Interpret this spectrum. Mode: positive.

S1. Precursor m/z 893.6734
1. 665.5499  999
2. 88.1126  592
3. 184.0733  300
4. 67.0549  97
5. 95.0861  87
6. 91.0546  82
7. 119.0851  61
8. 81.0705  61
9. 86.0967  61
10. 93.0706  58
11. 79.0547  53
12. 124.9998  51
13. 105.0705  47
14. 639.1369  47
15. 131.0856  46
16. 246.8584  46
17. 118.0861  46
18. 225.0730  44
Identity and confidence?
Fragments with one fitting formula: 119.0851 C9H11+, 95.0861 C7H11+, 93.0706 C7H9+, 91.0546 C7H7+, 88.1126 C5H14N+, 86.0967 C5H12N+, 81.0705 C6H9+, 79.0547 C6H7+, 67.0549 C5H7+. No confident formula. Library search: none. RT = 628 s Energy setting: 40.

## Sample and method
Species: Mus musculus
Mass spectrometer: Thermo Q Exactive Plus Orbitrap
Treatment: transverse aortic constriction
Time: 2 weeks post-surgery
Material: heart
Method: positive ion mode, reversed phase C18
Genotype: Fgf21 floxed control (wild type)
Sample: surgery: TAC
Title: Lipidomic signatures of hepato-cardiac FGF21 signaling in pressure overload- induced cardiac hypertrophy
